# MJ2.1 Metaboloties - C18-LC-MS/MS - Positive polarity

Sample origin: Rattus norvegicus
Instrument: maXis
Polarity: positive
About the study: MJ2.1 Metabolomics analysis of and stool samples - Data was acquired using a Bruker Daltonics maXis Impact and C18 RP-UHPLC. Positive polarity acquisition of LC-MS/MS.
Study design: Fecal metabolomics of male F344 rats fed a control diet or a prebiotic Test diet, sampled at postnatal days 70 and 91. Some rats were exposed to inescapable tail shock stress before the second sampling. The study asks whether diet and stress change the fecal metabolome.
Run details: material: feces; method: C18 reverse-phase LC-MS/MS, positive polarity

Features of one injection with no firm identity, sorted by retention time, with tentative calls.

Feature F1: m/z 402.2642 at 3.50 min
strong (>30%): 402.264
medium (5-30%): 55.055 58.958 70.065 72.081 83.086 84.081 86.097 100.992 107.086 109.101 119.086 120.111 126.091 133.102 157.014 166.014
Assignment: Tentative composition C24H36NO4+. Estimated probability 0.52.
Peak assignments: 55.055 = C4H7+ | 70.065 = C4H8N+ | 72.081 = C4H10N+ | 83.086 = C6H11+ | 84.081 = C5H10N+ | 86.097 = C5H12N+ | 107.086 = C8H11+ | 109.101 = C8H13+ | 119.086 = C9H11+ | 126.091 = C7H12NO+ | 133.102 = C10H13+ | 166.014 = C7H4NO4+ | 402.264 = C24H36NO4+ (precursor)

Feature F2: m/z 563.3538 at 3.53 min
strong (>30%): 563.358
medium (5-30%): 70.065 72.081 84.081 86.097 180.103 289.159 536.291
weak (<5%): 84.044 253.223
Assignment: Small ions: 86.097 C5H12N+, 84.081 C5H10N+, 84.044 C4H6NO+, 72.081 C4H10N+, 70.065 C4H8N+. Commonly read as 86.097 (leucine or isoleucine immonium), 84.081 (lysine or pipecolate immonium), 84.044 (glutamate or glutamine fragment), though other structures fit. Tentative formulas, best first: C27H51N2O10+ (83% of fragment height). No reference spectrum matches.

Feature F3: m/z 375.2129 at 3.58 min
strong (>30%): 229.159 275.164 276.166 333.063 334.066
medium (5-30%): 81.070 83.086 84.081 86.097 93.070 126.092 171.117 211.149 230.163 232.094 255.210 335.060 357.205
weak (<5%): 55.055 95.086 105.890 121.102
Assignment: Tentative composition C20H32NaO5+. Estimated probability 0.70.
Peak assignments: 55.055 = C4H7+ | 81.070 = C6H9+ | 83.086 = C6H11+ | 93.070 = C7H9+ | 95.086 = C7H11+ | 121.102 = C9H13+ | 171.117 = C13H15+ | 229.159 = C16H21O+ (C4H11NaO4 lost) | 255.210 = C19H27+ (CH5NaO5 lost) | 275.164 = C17H23O3+ (C3H9NaO2 lost) | 357.205 = C20H30NaO4+ (H2O lost)

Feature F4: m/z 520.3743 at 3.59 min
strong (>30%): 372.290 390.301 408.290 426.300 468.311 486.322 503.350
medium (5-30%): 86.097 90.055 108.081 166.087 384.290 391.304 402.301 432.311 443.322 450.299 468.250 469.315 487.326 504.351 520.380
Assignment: Tentative composition C29H50N3O5+. Estimated probability 0.69.
Peak assignments: 86.097 = C5H12N+ | 90.055 = C3H8NO2+ | 108.081 = C7H10N+ | 166.087 = C9H12NO2+ | 372.290 = C24H38NO2+ (C5H12N2O3 lost) | 384.290 = C25H38NO2+ (C4H12N2O3 lost) | 390.301 = C24H40NO3+ (C5H10N2O2 lost) | 402.301 = C25H40NO3+ (C4H10N2O2 lost) | 408.290 = C27H38NO2+ (C2H12N2O3 lost) | 426.300 = C27H40NO3+ (C2H10N2O2 lost) | 432.311 = C26H42NO4+ (C3H8N2O lost) | 450.299 = C24H40N3O5+ (C5H10 lost) | 503.350 = C29H47N2O5+ (NH3 lost) | 520.380 = C29H50N3O5+ (precursor)

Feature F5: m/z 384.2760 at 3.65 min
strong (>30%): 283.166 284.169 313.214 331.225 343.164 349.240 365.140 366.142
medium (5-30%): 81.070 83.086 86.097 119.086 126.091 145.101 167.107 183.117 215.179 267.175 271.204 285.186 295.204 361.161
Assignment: Losses from the precursor: H2O + NH3 to 349.240. Small ions: 145.101 C11H13+, 119.086 C9H11+, 86.097 C5H12N+, 83.086 C6H11+, 81.070 C6H9+. Commonly read as 86.097 (leucine or isoleucine immonium), though other structures fit. No confident formula. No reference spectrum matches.

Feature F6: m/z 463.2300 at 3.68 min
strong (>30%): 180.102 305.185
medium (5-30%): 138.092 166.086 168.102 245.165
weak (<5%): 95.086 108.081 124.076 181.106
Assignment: Small ions: 138.092 C8H12NO+. No confident formula. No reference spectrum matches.

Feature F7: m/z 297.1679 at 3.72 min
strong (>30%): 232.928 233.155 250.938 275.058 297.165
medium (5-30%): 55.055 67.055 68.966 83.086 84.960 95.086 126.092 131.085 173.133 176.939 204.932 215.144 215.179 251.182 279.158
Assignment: Losses from the precursor: H2O to 279.158. Small ions: 173.133 C13H17+, 131.085 C10H11+, 126.092 C7H12NO+, 95.086 C7H11+, 83.086 C6H11+, 67.055 C5H7+, 55.055 C4H7+. No confident formula. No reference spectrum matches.

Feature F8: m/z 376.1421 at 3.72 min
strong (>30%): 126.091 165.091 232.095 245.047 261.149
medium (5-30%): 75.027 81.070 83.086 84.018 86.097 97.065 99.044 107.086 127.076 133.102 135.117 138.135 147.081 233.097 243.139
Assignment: Ion formula C16H26NO7S+; adduct and structure open. This scan alone may not settle the call. Estimated probability 0.96.
Peak assignments: 75.027 = C3H7S+ | 81.070 = C6H9+ | 83.086 = C6H11+ | 97.065 = C6H9O+ | 99.044 = C5H7O2+ | 107.086 = C8H11+ | 127.076 = C7H11O2+ | 133.102 = C10H13+ | 135.117 = C10H15+ | 147.081 = C10H11O+ | 165.091 = C10H13O2+ | 245.047 = C10H13O5S+ (C6H13NO2 lost)

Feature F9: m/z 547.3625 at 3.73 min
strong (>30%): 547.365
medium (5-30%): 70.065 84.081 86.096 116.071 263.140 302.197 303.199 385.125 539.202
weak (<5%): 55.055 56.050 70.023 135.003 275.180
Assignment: Small ions: 116.071 C5H10NO2+, 86.096 C5H12N+, 84.081 C5H10N+, 70.065 C4H8N+, 56.050 C3H6N+, 55.055 C4H7+. Commonly read as 86.096 (leucine or isoleucine immonium), 84.081 (lysine or pipecolate immonium), 70.065 (proline immonium), though other structures fit. No confident formula. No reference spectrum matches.

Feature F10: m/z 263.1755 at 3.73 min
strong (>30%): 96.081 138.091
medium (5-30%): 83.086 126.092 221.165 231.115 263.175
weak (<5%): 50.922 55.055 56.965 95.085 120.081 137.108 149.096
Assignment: Tentative composition C15H23N2O2+. Estimated probability 0.58.
Peak assignments: 55.055 = C4H7+ | 83.086 = C6H11+ (C9H12N2O2 lost) | 95.085 = C7H11+ (C8H12N2O2 lost) | 96.081 = C6H10N+ (C9H13NO2 lost) | 126.092 = C7H12NO+ (C8H11NO lost) | 137.108 = C8H13N2+ (C7H10O2 lost) | 138.091 = C8H12NO+ (C7H11NO lost) | 221.165 = C13H21N2O+ (C2H2O lost) | 263.175 = C15H23N2O2+ (precursor)

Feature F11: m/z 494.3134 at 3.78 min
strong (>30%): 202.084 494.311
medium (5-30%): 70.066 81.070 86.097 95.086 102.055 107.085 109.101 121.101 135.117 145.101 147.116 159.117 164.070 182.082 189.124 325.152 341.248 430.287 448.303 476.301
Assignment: Tentative formulas, best first: C27H44NO7+ (88% of fragment height). Assuming C27H44NO7+: peaks explained: 476.301 C27H42NO6+, 341.248 C23H33O2+, 182.082 C9H12NO3+, 164.070 C9H10NO2+, 159.117 C12H15+, 147.116 C11H15+, 145.101 C11H13+, 135.117 C10H15+, 121.101 C9H13+, 109.101 C8H13+, 107.085 C8H11+, 102.055 C4H8NO2+, 95.086 C7H11+, 86.097 C5H12N+, 81.070 C6H9+, 70.066 C4H8N+. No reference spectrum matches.

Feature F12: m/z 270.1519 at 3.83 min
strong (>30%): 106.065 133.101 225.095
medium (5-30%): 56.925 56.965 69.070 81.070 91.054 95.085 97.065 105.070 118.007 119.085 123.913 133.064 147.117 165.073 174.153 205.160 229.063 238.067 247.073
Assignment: Likely formula C14H23NO2S ([M+H]+, ion C14H24NO2S+). Estimated probability 0.71.
Peak assignments: 69.070 = C5H9+ | 81.070 = C6H9+ (C8H15NO2S lost) | 91.054 = C7H7+ (C7H17NO2S lost) | 95.085 = C7H11+ (C7H13NO2S lost) | 97.065 = C6H9O+ (C8H15NOS lost) | 105.070 = C8H9+ (C6H15NO2S lost) | 106.065 = C7H8N+ (C7H16O2S lost) | 119.085 = C9H11+ (C5H13NO2S lost) | 133.064 = C9H9O+ (C5H15NOS lost) | 133.101 = C10H13+ (C4H11NO2S lost) | 147.117 = C11H15+ (C3H9NO2S lost) | 165.073 = C10H13S+ (C4H11NO2 lost) | 225.095 = C12H17O2S+ (C2H7N lost)

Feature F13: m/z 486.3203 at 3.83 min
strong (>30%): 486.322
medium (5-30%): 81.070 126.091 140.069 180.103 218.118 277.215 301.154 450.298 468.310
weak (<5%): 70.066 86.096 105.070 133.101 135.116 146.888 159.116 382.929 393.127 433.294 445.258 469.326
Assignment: Tentative composition C29H44NO5+. Estimated probability 0.61.
Peak assignments: 70.066 = C4H8N+ | 81.070 = C6H9+ | 86.096 = C5H12N+ | 105.070 = C8H9+ | 126.091 = C7H12NO+ | 133.101 = C10H13+ | 135.116 = C10H15+ | 159.116 = C12H15+ | 180.103 = C10H14NO2+ | 218.118 = C13H16NO2+ | 277.215 = C18H29O2+ | 433.294 = C26H41O5+ (C3H3N lost) | 450.298 = C29H40NO3+ (2 H2O lost) | 468.310 = C29H42NO4+ (H2O lost) | 486.322 = C29H44NO5+ (precursor)

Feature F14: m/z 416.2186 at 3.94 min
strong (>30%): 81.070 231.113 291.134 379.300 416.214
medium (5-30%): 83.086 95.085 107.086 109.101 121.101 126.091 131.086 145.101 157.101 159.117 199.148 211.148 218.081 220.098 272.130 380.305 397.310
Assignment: Small ions: 159.117 C12H15+, 157.101 C12H13+, 145.101 C11H13+, 131.086 C10H11+, 126.091 C7H12NO+, 121.101 C9H13+, 109.101 C8H13+, 107.086 C8H11+, 95.085 C7H11+, 83.086 C6H11+, 81.070 C6H9+. Tentative formulas, best first: C22H30N3O5+ (85% of fragment height). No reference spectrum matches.

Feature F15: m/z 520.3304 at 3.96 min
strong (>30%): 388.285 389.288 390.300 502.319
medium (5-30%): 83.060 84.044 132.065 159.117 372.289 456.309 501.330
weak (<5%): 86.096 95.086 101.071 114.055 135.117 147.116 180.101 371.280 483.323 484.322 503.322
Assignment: Losses from the precursor: H2O to 502.319. Small ions: 159.117 C12H15+, 132.065 C5H10NO3+, 84.044 C4H6NO+, 83.060 C4H7N2+. No confident formula. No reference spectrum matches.

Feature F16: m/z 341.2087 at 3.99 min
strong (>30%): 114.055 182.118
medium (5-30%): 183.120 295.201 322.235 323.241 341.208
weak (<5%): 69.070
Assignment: Likely formula C17H28N2O5 ([M+H]+, ion C17H29N2O5+). Estimated probability 0.86.
Peak assignments: 114.055 = C5H8NO2+ | 182.118 = C10H16NO2+ (C7H13NO3 lost) | 295.201 = C16H27N2O3+ (CH2O2 lost) | 341.208 = C17H29N2O5+ (precursor)

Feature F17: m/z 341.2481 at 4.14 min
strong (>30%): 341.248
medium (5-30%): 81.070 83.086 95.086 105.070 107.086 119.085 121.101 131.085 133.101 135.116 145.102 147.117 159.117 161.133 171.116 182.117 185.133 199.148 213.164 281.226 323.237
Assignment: Losses from the precursor: H2O to 323.237, C2H4O2 to 281.226. Small ions: 171.116 C13H15+, 161.133 C12H17+, 159.117 C12H15+, 147.117 C11H15+, 145.102 C11H13+, 135.116 C10H15+, 133.101 C10H13+, 131.085 C10H11+, 121.101 C9H13+, 119.085 C9H11+, 107.086 C8H11+, 105.070 C8H9+, 95.086 C7H11+, 83.086 C6H11+, 81.070 C6H9+. No confident formula. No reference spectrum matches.

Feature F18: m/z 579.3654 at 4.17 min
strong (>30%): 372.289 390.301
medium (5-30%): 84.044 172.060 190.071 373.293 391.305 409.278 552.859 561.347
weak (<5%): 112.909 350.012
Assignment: Small ions: 84.044 C4H6NO+. Tentative formulas, best first: C31H51N2O8+ (73% of fragment height). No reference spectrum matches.

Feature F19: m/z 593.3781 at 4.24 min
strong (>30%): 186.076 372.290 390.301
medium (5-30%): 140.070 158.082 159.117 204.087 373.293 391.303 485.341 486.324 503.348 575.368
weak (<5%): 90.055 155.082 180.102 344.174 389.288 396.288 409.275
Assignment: Losses from the precursor: C8H13NO5 to 390.301. Small ions: 159.117 C12H15+, 158.082 C7H12NO3+. No confident formula. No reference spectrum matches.

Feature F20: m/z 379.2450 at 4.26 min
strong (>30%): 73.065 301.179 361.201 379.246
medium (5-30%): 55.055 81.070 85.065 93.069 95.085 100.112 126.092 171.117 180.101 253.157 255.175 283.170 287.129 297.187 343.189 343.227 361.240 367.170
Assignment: Small ions: 171.117 C13H15+, 126.092 C7H12NO+, 100.112 C6H14N+, 95.085 C7H11+, 93.069 C7H9+, 85.065 C5H9O+, 81.070 C6H9+, 73.065 C4H9O+, 55.055 C4H7+. No confident formula. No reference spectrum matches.

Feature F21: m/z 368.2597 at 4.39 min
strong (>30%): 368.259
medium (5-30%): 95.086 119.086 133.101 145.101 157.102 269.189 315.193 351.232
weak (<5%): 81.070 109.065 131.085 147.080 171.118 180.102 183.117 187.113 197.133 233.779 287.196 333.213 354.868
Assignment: Small ions: 171.118 C13H15+, 157.102 C12H13+, 145.101 C11H13+, 133.101 C10H13+, 131.085 C10H11+, 119.086 C9H11+, 95.086 C7H11+, 81.070 C6H9+. No confident formula. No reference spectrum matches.

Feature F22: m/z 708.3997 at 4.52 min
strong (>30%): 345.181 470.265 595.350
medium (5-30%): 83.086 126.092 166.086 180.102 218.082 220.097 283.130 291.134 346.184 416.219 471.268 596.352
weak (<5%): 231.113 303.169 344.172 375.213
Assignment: Small ions: 126.092 C7H12NO+, 83.086 C6H11+. No confident formula. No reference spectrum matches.
